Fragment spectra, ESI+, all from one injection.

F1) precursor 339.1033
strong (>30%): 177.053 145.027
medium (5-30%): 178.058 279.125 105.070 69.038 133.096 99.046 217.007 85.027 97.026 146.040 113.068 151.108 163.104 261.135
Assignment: Ion formula probably C16H19O8+. It comes off at 7.6 min.
Peak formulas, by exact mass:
  85.027 C4H5O2+
  99.046 C5H7O2+
  105.070 C8H9+
  145.027 C9H5O2+
  177.053 C10H9O3+

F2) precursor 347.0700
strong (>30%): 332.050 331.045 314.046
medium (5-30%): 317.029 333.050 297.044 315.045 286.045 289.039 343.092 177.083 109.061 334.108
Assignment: Reads as metal adduct ion. It comes off at 8.8 min.

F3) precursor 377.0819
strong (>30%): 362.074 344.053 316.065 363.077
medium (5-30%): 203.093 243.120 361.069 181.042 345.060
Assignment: Ion formula probably C16H18NaO9+. This ion alone may not settle the call. It comes off at 7.8 min.

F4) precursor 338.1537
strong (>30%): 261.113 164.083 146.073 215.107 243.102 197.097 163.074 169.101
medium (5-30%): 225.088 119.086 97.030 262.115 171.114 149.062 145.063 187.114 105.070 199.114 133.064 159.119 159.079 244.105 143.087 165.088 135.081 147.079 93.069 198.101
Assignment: Probably not a sample metabolite as such: calcium adduct ion, CaC18H27O2Na+. It comes off at 8.4 min.

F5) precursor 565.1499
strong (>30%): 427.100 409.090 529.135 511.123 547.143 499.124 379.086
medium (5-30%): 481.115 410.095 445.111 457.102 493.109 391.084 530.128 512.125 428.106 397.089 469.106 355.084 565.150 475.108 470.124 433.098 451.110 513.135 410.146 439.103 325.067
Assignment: Likely formula C26H28O14 ([M+H]+, ion C26H29O14+). This scan alone may not settle the call. It comes off at 5.0 min.
Peak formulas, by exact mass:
  325.067 C18H13O6+
  379.086 C14H19O12+
  391.084 C15H19O12+
  397.089 C21H17O8+
  427.100 C22H19O9+
  433.098 C17H21O13+
  445.111 C22H21O10+
  451.110 C17H23O14+
  457.102 C19H21O13+
  475.108 C19H23O14+
  481.115 C25H21O10+
  493.109 C26H21O10+
  499.124 C25H23O11+
  511.123 C26H23O11+
  529.135 C26H25O12+
  547.143 C26H27O13+
  565.150 C26H29O14+ (precursor)

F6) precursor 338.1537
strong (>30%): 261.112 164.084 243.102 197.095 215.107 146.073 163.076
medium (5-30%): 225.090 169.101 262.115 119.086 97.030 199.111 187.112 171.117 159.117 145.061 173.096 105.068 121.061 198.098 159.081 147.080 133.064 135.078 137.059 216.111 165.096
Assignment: Probably not a sample metabolite as such: calcium adduct ion, CaC18H27O2Na+. It comes off at 8.4 min.

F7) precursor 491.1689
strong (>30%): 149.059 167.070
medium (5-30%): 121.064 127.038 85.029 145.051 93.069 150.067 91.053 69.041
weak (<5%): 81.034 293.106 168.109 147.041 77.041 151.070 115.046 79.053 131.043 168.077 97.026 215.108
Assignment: Composition C21H31O13+; not identified further. This scan alone may not settle the call. It comes off at 8.2 min.
Peak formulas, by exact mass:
  81.034 C5H5O+
  85.029 C4H5O2+
  91.053 C7H7+
  93.069 C7H9+
  121.064 C8H9O+
  127.038 C6H7O3+
  145.051 C6H9O4+
  149.059 C9H9O2+
  167.070 C9H11O3+

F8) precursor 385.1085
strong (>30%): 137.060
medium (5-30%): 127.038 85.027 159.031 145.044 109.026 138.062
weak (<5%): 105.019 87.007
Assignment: Likely formula C17H20O10 ([M+H]+, ion C17H21O10+). Class: Organooxygen compounds. It comes off at 4.5 min.
Peak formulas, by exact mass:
  85.027 C4H5O2+
  87.007 C3H3O3+
  105.019 C3H5O4+
  127.038 C6H7O3+
  137.060 C8H9O2+

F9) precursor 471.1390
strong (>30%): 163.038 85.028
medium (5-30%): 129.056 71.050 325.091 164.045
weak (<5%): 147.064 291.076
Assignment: Reads as metal adduct ion. It comes off at 5.9 min.

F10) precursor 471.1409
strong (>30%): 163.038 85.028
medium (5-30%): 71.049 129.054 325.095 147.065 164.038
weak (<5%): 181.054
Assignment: Reads as metal adduct ion. It comes off at 5.9 min.

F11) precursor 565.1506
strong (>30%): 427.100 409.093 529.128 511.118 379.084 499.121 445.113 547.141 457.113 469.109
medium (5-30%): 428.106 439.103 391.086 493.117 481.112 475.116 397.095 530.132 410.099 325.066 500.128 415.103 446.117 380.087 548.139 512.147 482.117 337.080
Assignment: Likely formula C26H28O14 ([M+H]+, ion C26H29O14+). This scan alone may not settle the call. It comes off at 5.0 min.
Peak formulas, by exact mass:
  337.080 C12H17O11+
  379.084 C14H19O12+
  391.086 C15H19O12+
  409.093 C15H21O13+
  427.100 C22H19O9+
  445.113 C22H21O10+
  457.113 C23H21O10+
  469.109 C24H21O10+
  481.112 C25H21O10+
  493.117 C26H21O10+
  499.121 C25H23O11+
  511.118 C26H23O11+
  529.128 C26H25O12+
  547.141 C26H27O13+

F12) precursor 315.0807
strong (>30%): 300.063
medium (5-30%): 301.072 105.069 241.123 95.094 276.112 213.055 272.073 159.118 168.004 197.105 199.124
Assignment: Ion formula probably C17H15O6+. It comes off at 11.1 min.
Peak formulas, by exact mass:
  105.069 C8H9+
  213.055 C13H9O3+
  301.072 C16H13O6+
Candidates, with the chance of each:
  Pectolinarigenin, COc1ccc(-c2cc(=O)c3c(O)c(OC)c(O)cc3o2)cc1 as [M+H]+: 0.12
  Velutin, COc1cc(O)c2c(=O)cc(-c3ccc(O)c(OC)c3)oc2c1 as [M+H]+: 0.08
  Rosinidin, COc1cc(-c2oc3cc(=[O+]C)cc(O)c-3cc2O)ccc1O as [M]+: 0.08
  Ermanin, COc1ccc(-c2oc3cc(O)cc(O)c3c(=O)c2OC)cc1 as [M+H]+: 0.07
  not listed: 0.65

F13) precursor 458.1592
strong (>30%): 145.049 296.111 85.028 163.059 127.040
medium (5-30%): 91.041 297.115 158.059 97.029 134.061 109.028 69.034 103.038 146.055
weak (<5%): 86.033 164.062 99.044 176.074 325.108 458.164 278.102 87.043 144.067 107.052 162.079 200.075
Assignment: Likely amygdalin, N#CC(OC1OC(COC2OC(CO)C(O)C(O)C2O)C(O)C(O)C1O)c1ccccc1 or a close isomer (C20H27NO11, [M+H]+). This scan alone may not settle the call. It comes off at 4.2 min.
Peak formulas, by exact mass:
  69.034 C4H5O+
  85.028 C4H5O2+
  91.041 C3H7O3+
  97.029 C5H5O2+
  99.044 C5H7O2+
  103.038 C4H7O3+
  109.028 C6H5O2+
  127.040 C6H7O3+
  134.061 C8H8NO+
  145.049 C6H9O4+
  158.059 C10H8NO+
  163.059 C6H11O5+
  278.102 C14H16NO5+
  296.111 C14H18NO6+
  325.108 C19H17O5+
  458.164 C20H28NO11+ (precursor)
Candidates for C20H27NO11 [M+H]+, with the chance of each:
  amygdalin, N#CC(OC1OC(COC2OC(CO)C(O)C(O)C2O)C(O)C(O)C1O)c1ccccc1: 0.15
  not listed: 0.85

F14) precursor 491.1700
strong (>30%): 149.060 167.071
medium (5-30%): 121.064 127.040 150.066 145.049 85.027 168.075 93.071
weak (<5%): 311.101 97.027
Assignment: Composition C21H31O13+; not identified further. This scan alone may not settle the call. It comes off at 8.2 min.
Peak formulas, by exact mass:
  85.027 C4H5O2+
  93.071 C7H9+
  121.064 C8H9O+
  127.040 C6H7O3+
  145.049 C6H9O4+
  149.060 C9H9O2+
  167.071 C9H11O3+

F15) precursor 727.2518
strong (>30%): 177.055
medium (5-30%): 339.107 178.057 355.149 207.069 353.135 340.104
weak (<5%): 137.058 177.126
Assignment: Ion formula probably C33H43O18+. It comes off at 8.9 min.
Peak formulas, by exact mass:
  137.058 C8H9O2+
  177.055 C10H9O3+
  177.126 C12H17O+
  339.107 C16H19O8+
  355.149 C28H19+

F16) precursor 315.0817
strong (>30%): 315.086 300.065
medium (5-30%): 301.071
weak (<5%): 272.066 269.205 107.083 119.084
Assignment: Reads as metal adduct ion. It comes off at 11.2 min.

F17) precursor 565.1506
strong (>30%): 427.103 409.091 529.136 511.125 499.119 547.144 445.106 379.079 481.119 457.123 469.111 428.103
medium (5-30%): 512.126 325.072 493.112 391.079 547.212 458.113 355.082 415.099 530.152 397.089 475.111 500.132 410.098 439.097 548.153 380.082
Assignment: Likely formula C26H28O14 ([M+H]+, ion C26H29O14+). This scan alone may not settle the call. It comes off at 5.0 min.
Peak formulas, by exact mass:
  325.072 C18H13O6+
  355.082 C19H15O7+
  397.089 C21H17O8+
  415.099 C21H19O9+
  439.097 C23H19O9+
  469.111 C24H21O10+
  475.111 C19H23O14+
  493.112 C26H21O10+
  499.119 C25H23O11+
  511.125 C26H23O11+
  529.136 C26H25O12+
  547.144 C26H27O13+

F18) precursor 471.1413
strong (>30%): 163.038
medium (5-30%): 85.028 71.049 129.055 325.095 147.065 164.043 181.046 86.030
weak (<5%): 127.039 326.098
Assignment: Reads as metal adduct ion. It comes off at 5.6 min.

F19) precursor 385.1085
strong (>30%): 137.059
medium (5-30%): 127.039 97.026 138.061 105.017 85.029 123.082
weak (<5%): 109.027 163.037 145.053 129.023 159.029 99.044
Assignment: Likely formula C17H20O10 ([M+H]+, ion C17H21O10+). Class: Organooxygen compounds. It comes off at 4.4 min.
Peak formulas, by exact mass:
  85.029 C4H5O2+
  105.017 C3H5O4+
  109.027 C6H5O2+
  123.082 C8H11O+
  127.039 C6H7O3+
  137.059 C8H9O2+

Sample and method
Mass spectrometer: micrOTOF-Q II
Run type: pooled QC
Data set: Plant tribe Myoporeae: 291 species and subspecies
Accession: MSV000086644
